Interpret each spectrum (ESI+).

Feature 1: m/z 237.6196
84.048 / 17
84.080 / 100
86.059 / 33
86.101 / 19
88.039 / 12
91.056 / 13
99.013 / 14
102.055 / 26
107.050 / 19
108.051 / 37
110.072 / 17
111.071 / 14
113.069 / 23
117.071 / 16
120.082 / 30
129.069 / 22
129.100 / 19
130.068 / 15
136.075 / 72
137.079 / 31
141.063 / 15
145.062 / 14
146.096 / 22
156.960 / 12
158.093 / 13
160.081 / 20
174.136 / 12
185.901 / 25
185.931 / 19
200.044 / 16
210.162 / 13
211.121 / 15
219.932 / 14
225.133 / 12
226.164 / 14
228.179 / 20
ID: No confident formula. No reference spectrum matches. It comes off at 95 s.

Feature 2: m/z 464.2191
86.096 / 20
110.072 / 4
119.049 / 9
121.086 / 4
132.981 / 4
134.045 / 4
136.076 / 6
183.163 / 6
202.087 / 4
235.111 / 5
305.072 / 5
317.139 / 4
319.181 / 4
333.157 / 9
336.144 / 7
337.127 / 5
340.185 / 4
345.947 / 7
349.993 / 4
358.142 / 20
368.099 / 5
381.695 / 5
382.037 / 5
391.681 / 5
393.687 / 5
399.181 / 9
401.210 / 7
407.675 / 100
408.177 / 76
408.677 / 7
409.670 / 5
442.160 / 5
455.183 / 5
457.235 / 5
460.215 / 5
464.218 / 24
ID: By mass alone: 136.076 C8H10NO+, 86.096 C5H12N+. No confident formula. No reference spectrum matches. It comes off at 188 s.

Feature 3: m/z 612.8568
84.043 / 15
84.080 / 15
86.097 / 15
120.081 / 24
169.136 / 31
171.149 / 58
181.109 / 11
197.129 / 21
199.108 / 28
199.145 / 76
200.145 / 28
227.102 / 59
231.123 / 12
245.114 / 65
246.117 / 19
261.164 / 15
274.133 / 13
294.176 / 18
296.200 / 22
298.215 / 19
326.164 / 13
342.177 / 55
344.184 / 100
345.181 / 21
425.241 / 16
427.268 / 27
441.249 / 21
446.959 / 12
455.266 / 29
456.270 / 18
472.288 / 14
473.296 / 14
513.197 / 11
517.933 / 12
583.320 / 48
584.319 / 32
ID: By mass alone: 171.149 C9H19N2O+, 120.081 C8H10N+, 86.097 C5H12N+, 84.080 C5H10N+. No confident formula. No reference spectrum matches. It comes off at 199 s.

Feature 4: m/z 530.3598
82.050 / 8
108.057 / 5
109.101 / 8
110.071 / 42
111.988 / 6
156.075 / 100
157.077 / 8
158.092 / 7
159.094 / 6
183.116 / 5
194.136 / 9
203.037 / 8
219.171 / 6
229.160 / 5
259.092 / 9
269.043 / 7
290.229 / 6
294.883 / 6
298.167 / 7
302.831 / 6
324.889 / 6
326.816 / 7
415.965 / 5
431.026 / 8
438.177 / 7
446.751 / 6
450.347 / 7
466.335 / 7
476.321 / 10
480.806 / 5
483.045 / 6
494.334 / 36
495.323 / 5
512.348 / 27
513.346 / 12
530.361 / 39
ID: The ion is C30H48N3O5+. It comes off at 235 s.

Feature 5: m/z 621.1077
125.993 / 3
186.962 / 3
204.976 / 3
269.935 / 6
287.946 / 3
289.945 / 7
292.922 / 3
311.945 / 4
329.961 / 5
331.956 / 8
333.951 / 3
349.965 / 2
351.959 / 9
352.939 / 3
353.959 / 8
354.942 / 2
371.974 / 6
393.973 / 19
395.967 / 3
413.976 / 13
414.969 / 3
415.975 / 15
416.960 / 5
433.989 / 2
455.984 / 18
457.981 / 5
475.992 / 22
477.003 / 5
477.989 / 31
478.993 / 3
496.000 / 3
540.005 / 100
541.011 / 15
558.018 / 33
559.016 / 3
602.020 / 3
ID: Likely inorganic or metal-containing ion. Confidence 0.65. It comes off at 260 s.

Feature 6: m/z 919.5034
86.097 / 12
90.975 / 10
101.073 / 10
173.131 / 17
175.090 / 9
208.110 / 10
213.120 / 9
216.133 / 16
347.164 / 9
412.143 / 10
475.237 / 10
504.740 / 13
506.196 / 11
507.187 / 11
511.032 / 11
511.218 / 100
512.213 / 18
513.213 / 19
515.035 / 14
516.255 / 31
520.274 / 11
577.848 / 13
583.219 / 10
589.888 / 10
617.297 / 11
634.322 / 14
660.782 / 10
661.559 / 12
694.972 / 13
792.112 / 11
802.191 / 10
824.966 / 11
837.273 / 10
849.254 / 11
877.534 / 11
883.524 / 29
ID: Losses from the precursor: HCl to 883.524. By mass alone: 173.131 C13H17+, 86.097 C5H12N+. No confident formula. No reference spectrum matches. It comes off at 298 s.

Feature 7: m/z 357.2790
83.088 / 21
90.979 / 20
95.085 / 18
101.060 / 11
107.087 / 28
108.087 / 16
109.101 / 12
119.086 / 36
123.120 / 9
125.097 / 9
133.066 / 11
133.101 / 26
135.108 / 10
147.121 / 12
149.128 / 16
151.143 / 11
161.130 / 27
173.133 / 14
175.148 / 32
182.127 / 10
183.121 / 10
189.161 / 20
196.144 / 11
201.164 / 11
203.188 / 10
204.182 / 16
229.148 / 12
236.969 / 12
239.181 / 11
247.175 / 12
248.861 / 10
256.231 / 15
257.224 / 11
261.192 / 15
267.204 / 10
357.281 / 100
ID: Tentative composition C24H37O2+. Much of the strong signal is not assigned to this ion. It comes off at 347 s.

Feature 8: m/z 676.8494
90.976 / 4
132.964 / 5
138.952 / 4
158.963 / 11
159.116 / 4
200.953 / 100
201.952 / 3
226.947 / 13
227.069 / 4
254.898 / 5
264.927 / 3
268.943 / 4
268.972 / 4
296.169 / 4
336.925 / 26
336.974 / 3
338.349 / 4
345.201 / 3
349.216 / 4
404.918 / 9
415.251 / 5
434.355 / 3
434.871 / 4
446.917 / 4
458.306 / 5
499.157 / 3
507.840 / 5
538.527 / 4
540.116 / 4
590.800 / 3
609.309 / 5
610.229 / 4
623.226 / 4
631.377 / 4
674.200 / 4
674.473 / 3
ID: Likely inorganic or metal-containing ion. This scan alone may not settle the call. Confidence 0.70. It comes off at 414 s.

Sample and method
Source: Clostridium symbiosum
Acquired on: maXis
Preparation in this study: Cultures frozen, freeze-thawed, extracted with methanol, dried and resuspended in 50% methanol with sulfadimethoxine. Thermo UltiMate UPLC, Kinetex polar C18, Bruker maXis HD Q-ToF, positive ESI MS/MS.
This injection: medium: reinforced clostridial medium with bile salts; extract: methanol; method: polar C18 reverse phase, positive ESI, maXis Q-ToF; time: 72 h anaerobic incubation; strain: Clostridium symbiosum WAL_14673; material: bacterial culture
Data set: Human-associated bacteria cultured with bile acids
